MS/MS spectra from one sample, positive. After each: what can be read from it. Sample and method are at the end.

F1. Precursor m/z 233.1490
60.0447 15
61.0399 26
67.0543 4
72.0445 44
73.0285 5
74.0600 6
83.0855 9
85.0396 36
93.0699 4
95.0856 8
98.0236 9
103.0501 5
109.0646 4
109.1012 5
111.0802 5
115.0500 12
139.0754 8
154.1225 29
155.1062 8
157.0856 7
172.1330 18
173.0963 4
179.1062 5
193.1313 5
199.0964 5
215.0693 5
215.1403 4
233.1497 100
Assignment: Ion C10H21N2O4+, likely [M+H]+ of C10H20N2O4; structure open. Estimated probability 0.70. Retention time: 1.6 min.

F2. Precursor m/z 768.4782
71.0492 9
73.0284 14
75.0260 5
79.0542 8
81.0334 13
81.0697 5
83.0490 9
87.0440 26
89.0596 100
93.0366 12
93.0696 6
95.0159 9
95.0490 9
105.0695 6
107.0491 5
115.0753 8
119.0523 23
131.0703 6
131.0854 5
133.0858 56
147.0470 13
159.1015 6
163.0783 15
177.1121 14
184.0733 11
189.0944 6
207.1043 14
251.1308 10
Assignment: By mass alone: 133.0858 C6H13O3+, 89.0596 C4H9O2+, 87.0440 C4H7O2+, 81.0334 C5H5O+, 73.0284 C3H5O2+. Possible markers: 133.0858 (polyethylene glycol unit), 89.0596 (polyethylene glycol unit). Retention time: 4.3 min.

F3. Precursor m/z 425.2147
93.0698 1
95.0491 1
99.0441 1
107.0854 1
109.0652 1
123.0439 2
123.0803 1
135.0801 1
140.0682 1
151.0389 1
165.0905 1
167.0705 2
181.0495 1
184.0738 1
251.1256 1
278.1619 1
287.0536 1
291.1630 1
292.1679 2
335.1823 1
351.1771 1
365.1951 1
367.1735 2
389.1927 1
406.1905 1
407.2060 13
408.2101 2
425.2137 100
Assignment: Assigned ions: 167.0705 C9H11O3+, 123.0439 C7H7O2+, 99.0441 C5H7O2+. Best ion formula, uncertain: C20H34NaO8+. Retention time: 3.1 min.

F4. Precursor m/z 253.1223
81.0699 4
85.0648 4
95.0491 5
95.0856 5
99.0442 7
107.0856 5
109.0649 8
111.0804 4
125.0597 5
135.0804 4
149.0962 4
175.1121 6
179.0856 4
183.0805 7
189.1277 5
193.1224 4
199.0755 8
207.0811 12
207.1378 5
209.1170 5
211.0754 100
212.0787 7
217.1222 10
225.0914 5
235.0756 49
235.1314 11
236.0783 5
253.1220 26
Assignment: Neutral losses: C3H6 to 211.0754, C2H6O to 207.0811. Main product ions: 211.0754 C14H11O2+, 207.0811 C15H11O+, 199.0755 C13H11O2+, 109.0649 C7H9O+. Best ion formula, uncertain: C17H17O2+. Estimated probability 0.61. Retention time: 3.1 min.

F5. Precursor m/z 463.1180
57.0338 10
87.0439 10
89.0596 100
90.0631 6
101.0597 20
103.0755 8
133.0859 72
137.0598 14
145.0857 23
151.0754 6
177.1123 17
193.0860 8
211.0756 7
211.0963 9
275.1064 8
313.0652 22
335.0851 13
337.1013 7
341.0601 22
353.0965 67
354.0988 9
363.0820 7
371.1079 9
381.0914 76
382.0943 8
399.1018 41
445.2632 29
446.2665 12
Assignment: Neutral losses: CH2O2 + H2O to 399.1018. Formula candidates: C29H19O6+ 0.59; C26H20FO7+ 0.17. Under C29H19O6+: assigned ions: 399.1018 C28H15O3+, 371.1079 C27H15O2+, 211.0756 C14H11O2+, 57.0338 C3H5O+. Retention time: 2.7 min.

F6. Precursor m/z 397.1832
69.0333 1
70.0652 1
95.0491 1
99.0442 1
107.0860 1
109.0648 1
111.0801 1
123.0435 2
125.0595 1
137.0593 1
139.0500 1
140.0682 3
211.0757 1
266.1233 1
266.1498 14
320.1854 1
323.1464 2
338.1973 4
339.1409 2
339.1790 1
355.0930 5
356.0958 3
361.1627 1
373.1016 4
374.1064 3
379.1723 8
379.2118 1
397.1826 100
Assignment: Neutral losses: H2O to 379.1723. Fragments: 379.1723 C18H28NaO7+, 339.1409 C15H24NaO7+, 323.1464 C15H24NaO6+, 123.0435 C7H7O2+. Best ion formula, uncertain: C18H30NaO8+. Estimated probability 0.83. Retention time: 2.6 min.

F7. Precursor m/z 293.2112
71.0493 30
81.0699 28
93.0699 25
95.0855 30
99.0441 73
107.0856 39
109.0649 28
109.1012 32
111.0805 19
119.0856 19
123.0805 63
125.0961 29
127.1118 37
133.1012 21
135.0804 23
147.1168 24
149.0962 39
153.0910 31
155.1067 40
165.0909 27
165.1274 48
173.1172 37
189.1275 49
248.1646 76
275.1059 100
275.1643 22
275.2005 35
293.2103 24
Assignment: Neutral losses: H2O to 275.2005. Main product ions: 189.1275 C13H17O+, 123.0805 C8H11O+, 99.0441 C5H7O2+. Ion formula C18H29O3+; adduct and structure open. Estimated probability 1.00. Retention time: 3.1 min.

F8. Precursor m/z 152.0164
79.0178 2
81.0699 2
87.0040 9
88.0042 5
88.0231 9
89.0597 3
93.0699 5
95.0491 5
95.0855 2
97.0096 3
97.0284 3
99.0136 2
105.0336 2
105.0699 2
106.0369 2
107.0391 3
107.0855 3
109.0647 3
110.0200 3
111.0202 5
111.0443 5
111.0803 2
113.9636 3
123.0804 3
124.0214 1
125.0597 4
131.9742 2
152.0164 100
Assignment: Neutral losses: CO to 124.0214. Fragments: 124.0214 C6H6NS+, 105.0336 C7H5O+, 79.0178 C5H3O+. Best ion formula, uncertain: C7H6NOS+. Retention time: 3.6 min.

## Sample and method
Source given for the study: built environment
Acquired on: Q Exactive
Study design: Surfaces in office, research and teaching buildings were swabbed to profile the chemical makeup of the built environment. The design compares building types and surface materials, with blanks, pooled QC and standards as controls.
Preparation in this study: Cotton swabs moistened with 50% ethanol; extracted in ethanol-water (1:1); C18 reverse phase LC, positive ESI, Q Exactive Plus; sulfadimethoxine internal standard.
Sample metadata: extract: 50% ethanol; method: C18 positive ESI Q Exactive Plus; setting: office building; material: metal surface swab; surface location: stair_handrail
Study: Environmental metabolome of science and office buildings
